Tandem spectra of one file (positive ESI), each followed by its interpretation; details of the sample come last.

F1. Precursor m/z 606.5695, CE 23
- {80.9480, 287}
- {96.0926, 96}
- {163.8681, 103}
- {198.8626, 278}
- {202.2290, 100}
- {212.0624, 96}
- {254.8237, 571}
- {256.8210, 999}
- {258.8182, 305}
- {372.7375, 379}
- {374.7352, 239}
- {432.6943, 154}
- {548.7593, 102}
Reads as inorganic or metal-containing ion. Estimated probability 0.80. RT 1.7 min.

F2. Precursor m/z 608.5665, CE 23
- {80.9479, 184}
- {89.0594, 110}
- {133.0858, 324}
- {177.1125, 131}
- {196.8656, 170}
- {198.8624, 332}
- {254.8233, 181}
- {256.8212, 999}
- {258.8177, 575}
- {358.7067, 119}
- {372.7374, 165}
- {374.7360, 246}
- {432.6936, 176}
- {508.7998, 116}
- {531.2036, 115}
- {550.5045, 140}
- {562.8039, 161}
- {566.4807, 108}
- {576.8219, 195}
Reads as inorganic or metal-containing ion. Estimated probability 0.80. RT 1.7 min.

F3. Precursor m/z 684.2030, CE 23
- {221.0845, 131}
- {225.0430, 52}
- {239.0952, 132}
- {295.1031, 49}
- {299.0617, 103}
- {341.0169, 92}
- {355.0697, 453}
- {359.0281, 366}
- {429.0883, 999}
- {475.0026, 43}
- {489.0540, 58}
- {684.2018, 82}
Reads as siloxane background ion. Estimated probability 0.95. RT 1.8 min.

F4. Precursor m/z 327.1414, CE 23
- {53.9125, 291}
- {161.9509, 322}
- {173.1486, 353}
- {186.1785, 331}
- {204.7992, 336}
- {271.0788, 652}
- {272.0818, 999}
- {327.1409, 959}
Composition C14H24NaO7+; not identified further. This scan alone may not settle the call. Much of the strong signal is not assigned to this ion. RT 1.8 min.

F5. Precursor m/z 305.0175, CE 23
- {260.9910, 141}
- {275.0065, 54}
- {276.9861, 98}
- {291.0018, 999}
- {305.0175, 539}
Reads as metal adduct ion. Estimated probability 0.82. RT 1.7 min.

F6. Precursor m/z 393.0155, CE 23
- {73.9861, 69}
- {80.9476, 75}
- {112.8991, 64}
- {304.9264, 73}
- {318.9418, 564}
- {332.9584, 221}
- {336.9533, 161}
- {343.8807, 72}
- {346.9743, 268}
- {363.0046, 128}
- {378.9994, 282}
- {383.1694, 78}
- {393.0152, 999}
Reads as inorganic or metal-containing ion. Estimated probability 0.80. RT 1.8 min.

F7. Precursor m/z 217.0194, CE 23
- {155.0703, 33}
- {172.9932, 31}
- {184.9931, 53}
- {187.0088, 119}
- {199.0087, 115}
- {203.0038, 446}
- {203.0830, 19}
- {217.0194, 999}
Mass differences fit H2O to 199.0087, CH2O to 187.0088, CH4O to 184.9931. Tentative formulas, best first: C7H10N2O2PS+ 0.25; C5H13O5S2+ 0.19. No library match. RT 1.7 min.

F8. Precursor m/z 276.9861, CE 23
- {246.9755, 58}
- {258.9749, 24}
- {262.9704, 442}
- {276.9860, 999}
Reads as inorganic or metal-containing ion. Estimated probability 0.80. RT 1.7 min.

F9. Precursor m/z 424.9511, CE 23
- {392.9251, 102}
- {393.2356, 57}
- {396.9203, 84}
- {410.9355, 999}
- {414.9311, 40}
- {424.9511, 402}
Reads as inorganic or metal-containing ion. This scan alone may not settle the call. Estimated probability 0.78. RT 1.7 min.

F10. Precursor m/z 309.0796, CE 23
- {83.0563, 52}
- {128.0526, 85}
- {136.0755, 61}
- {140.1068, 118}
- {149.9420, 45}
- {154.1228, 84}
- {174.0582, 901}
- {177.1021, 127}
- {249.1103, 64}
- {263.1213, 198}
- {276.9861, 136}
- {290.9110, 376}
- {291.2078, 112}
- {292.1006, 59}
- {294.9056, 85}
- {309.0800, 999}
Formula: undetermined. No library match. The spectrum may be mixed. RT 1.7 min.

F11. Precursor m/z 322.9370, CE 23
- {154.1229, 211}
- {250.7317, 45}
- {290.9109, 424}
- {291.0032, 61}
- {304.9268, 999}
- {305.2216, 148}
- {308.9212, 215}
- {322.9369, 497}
Reads as inorganic or metal-containing ion. Estimated probability 0.80. RT 1.8 min.

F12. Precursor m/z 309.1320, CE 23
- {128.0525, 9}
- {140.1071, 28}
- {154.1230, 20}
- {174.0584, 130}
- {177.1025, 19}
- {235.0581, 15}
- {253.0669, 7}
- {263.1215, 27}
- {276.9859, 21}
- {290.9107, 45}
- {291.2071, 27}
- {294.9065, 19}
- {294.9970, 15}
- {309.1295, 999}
Formula: undetermined. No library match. The spectrum may be mixed. RT 1.8 min.

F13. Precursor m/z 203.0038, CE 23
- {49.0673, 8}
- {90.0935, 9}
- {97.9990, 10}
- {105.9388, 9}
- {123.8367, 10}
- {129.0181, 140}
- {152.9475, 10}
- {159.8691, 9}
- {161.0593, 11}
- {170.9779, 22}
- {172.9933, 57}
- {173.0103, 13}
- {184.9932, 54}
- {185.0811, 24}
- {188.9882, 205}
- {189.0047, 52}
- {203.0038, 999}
Mass differences fit H2O to 184.9932, CH2O to 172.9933, CH4O to 170.9779. Formula: undetermined. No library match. RT 1.8 min.

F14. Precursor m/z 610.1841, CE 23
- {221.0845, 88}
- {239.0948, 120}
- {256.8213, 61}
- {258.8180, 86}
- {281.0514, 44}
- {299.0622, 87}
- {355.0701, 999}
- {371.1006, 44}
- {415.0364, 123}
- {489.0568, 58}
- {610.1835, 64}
Reads as siloxane background ion. Estimated probability 0.95. RT 1.7 min.

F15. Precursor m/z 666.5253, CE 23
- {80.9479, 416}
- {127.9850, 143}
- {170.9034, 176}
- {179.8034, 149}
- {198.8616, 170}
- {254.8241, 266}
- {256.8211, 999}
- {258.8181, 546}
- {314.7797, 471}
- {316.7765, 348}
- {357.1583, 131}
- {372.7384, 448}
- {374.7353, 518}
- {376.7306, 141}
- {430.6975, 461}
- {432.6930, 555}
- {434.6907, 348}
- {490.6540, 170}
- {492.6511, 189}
Reads as inorganic or metal-containing ion. Estimated probability 0.80. RT 1.7 min.

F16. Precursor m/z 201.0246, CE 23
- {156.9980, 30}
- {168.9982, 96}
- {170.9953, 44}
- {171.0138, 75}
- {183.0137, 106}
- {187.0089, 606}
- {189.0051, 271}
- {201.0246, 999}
Mass differences fit H2O to 183.0137, CH2O to 171.0138, CH4O to 168.9982. Formula: undetermined. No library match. RT 1.7 min.

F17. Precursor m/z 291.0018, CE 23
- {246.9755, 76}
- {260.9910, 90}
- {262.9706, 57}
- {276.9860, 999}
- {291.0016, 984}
Reads as inorganic or metal-containing ion. Estimated probability 0.80. RT 1.7 min.

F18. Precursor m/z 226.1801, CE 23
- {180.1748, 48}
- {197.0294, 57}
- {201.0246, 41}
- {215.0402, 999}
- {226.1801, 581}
Best ion formula, uncertain: C13H24NO2+. This scan alone may not settle the call. Much of the strong signal is not assigned to this ion. RT 1.9 min.

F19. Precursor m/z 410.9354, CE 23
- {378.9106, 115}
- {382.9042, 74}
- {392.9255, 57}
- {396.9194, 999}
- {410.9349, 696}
Reads as inorganic or metal-containing ion. Estimated probability 0.80. RT 1.9 min.

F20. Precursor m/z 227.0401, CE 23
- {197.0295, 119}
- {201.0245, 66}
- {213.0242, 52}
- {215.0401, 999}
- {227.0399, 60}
Tentative formulas, best first: C10H12ClN2S+ 0.53; C7H15O4S2+ 0.18. If right, neutral C10H11ClN2S, [M+H]+. If C10H12ClN2S+: peaks explained: 213.0242 C9H10ClN2S+, 201.0245 C8H10ClN2S+. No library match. The spectrum may be mixed. RT 1.7 min.

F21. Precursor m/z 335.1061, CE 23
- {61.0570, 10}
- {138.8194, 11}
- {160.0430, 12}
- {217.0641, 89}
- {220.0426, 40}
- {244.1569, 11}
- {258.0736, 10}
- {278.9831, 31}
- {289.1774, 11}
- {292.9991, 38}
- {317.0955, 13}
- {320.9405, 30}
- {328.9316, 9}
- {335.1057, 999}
[M+H]+ of C16H18N2O4S; a weak lead is Penicillin G, CC1(C)SC2C(NC(=O)Cc3ccccc3)C(=O)N2C1C(=O)O or something close to it. RT 1.8 min.

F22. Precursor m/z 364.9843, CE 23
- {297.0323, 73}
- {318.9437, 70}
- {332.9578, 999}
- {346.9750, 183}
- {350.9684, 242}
Reads as inorganic or metal-containing ion. Estimated probability 0.80. RT 1.6 min.

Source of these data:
Organism or sample type: Homo sapiens
Instrument: Thermo Orbitrap Exploris 240
Strain: HFF-hTERT fibroblasts
Time: 72 hours post infection
Material: cultured fibroblast cells
Treatment: HCMV infection (TB40/E-GFP)
Project: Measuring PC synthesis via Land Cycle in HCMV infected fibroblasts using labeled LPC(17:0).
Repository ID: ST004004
